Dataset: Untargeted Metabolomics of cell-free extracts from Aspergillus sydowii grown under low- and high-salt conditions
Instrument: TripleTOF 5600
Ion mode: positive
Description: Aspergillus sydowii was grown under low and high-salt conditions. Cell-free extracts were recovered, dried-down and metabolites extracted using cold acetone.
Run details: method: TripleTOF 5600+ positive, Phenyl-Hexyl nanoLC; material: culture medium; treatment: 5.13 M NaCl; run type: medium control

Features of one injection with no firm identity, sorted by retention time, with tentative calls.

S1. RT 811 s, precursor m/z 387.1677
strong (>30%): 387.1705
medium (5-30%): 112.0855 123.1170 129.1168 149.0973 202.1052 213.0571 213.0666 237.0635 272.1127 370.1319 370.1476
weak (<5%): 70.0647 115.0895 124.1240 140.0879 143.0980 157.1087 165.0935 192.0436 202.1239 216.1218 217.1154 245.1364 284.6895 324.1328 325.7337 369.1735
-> Tentative composition C16H27N4O5S+. Confidence 0.58.
Peak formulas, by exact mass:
  387.1705 precursor
  272.1127 C10H16N4O5+•
  237.0635 C9H9N4O4+
  213.0666 C4H13N4O4S+
  202.1239 C13H16NO+
  192.0436 C5H10N3O3S+
  157.1087 C6H13N4O+
  149.0973 C10H13O+
  123.1170 C9H15+
  70.0647 C4H8N+
Structure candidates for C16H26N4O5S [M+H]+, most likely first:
  COc1cc(C)c(S(=O)(=O)NC(N)=NCCCC(N)C(=O)O)c(C)c1C 37%
  something else 63%

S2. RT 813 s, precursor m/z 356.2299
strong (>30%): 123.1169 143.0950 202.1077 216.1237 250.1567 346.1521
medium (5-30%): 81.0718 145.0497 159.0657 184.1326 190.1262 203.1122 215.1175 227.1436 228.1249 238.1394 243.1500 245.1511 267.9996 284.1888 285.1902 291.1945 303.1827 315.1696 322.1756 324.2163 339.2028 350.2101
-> Low-mass fragments fit 123.1169 C9H15+.

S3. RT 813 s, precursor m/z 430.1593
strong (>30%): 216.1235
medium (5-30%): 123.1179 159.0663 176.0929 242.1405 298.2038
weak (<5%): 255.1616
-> Tentative formulas, best first: C17H30NNaO8P+ (score 0.09, explains 94%). Low-mass fragments fit 123.1179 C9H15+.

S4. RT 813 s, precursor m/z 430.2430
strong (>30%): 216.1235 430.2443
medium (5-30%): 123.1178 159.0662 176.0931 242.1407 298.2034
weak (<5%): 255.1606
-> Likely COC(=O)CCC(=O)OCCN1C(C)(C)CC(OC(=O)CCC(=O)OC)CC1(C)C (C21H35NO8, [M+H]+). Confidence 0.77.
Peak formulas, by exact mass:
  430.2443 precursor
  298.2034 C16H28NO4+
  242.1407 C12H20NO4+
  216.1235 C10H18NO4+
  176.0931 C7H14NO4+
  159.0662 C7H11O4+ (*CCOC(=O)CCC(=O)OC)
  123.1178 C9H15+
Structure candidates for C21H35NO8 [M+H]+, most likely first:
  COC(=O)CCC(=O)OCCN1C(C)(C)CC(OC(=O)CCC(=O)OC)CC1(C)C 77%
  something else 23%

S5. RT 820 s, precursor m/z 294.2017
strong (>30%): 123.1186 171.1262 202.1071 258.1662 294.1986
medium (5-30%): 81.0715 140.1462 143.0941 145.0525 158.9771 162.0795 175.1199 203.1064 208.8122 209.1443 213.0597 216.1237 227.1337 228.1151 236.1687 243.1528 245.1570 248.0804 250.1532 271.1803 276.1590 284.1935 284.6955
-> Low-mass fragments fit 123.1186 C9H15+.

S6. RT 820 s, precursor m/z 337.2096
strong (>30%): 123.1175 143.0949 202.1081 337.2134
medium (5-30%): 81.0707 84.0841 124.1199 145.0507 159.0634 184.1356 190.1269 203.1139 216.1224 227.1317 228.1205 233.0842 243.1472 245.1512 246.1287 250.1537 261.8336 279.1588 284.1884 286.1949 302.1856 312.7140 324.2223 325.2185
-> Low-mass fragments fit 123.1175 C9H15+, 81.0707 C6H9+.

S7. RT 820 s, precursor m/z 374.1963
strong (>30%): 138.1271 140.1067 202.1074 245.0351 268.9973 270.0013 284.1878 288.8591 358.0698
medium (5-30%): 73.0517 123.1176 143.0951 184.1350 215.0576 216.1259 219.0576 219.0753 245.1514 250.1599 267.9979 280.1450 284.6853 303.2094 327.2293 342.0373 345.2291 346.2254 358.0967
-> Low-mass fragments fit 123.1176 C9H15+.

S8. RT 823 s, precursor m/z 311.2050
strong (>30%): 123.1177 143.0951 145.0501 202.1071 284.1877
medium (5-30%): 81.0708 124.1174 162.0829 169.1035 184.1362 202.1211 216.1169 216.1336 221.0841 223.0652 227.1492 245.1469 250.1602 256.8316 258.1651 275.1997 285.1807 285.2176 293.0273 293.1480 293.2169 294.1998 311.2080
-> Low-mass fragments fit 123.1177 C9H15+, 81.0708 C6H9+.

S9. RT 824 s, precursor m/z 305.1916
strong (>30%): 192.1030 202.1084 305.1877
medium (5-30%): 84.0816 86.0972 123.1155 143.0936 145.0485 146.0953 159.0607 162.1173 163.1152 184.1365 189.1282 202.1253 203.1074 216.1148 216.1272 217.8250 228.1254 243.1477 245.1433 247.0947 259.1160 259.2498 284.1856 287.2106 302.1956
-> Low-mass fragments fit 86.0972 C5H12N+, 84.0816 C5H10N+.

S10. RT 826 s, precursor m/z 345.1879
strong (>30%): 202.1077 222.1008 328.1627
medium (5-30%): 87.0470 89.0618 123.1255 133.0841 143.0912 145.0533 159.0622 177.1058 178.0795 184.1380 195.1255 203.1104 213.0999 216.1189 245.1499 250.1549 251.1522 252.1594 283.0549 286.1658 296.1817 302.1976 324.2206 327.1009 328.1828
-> Losses from the precursor: NH3 to 328.1627.

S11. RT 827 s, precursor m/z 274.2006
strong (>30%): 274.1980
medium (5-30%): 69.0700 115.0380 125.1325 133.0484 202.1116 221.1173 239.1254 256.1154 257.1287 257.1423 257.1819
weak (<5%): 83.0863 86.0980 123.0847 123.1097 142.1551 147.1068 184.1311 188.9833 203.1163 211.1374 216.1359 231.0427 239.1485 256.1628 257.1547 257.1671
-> Low-mass fragments fit 125.1325 C9H17+, 83.0863 C6H11+, 69.0700 C5H9+.

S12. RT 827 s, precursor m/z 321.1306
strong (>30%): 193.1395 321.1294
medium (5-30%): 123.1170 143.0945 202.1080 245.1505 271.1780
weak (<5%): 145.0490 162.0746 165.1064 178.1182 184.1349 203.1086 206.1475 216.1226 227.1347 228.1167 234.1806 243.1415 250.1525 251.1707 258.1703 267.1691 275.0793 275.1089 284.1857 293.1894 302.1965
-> The ion is C15H22NaO6+. Another ion of the same compound would help confirm this.

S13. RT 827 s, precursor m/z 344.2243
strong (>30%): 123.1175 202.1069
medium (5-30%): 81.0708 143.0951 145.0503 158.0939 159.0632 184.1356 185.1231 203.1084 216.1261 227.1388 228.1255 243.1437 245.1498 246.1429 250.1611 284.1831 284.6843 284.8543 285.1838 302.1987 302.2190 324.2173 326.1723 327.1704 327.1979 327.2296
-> Low-mass fragments fit 123.1175 C9H15+, 81.0708 C6H9+.

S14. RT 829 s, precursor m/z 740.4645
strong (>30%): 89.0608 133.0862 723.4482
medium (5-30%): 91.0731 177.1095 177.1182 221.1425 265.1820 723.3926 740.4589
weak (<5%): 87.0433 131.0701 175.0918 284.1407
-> Tentatively HO-PEG16-OH, OCCOCCOCCOCCOCCOCCOCCOCCOCCOCCOCCOCCOCCOCCOCCOCCO (C32H66O17, [M+NH4]+). Confidence 0.66.
Peak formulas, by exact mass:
  740.4589 precursor
  265.1820 C16H25O3+
  221.1425 C13H19NO2+•
  133.0862 C6H13O3+
  131.0701 C6H11O3+
  89.0608 C4H9O2+
  87.0433 C4H7O2+
Structure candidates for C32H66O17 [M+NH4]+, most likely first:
  HO-PEG16-OH, OCCOCCOCCOCCOCCOCCOCCOCCOCCOCCOCCOCCOCCOCCOCCOCCO 66%
  something else 34%

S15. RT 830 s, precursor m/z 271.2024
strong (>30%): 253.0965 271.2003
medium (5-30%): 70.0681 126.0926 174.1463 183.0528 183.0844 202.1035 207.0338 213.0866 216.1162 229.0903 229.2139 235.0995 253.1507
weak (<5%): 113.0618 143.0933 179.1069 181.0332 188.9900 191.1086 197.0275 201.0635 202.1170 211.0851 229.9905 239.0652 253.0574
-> Low-mass fragments fit 126.0926 C7H12NO+.

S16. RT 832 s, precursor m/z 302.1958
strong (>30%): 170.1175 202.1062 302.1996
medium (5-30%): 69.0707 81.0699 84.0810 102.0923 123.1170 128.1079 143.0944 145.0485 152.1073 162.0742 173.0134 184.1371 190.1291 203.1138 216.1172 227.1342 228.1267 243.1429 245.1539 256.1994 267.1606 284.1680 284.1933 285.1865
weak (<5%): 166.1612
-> Tentative composition C15H28NO5+.

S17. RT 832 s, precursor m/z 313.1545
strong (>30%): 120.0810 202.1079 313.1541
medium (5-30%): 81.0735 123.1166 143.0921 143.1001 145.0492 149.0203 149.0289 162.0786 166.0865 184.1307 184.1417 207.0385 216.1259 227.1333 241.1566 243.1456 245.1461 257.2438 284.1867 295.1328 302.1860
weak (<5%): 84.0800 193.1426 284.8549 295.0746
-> Likely Phe-Phe, NC(Cc1ccccc1)C(=O)NC(Cc1ccccc1)C(=O)O or a close isomer (C18H20N2O3, [M+H]+). Confidence 0.72.
Peak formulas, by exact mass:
  313.1541 precursor
  216.1259 C13H16N2O+•
  166.0865 C9H12NO2+
  123.1166 C9H15+
  120.0810 C8H10N+
  84.0800 C5H10N+
Structure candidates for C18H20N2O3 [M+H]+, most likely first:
  Phe-Phe, NC(Cc1ccccc1)C(=O)NC(Cc1ccccc1)C(=O)O 24%
  something else 76%

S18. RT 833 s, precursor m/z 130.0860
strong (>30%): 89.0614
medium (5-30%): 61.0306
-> Tentative composition C6H12NO2+. This scan alone may not settle the call. Much of the strong signal is not assigned to this ion.

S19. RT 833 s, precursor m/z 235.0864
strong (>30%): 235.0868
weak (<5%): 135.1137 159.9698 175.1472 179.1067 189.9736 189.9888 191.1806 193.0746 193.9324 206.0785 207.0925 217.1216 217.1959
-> Tentative composition C15H11N2O+. This spectrum alone may not be enough to confirm it.
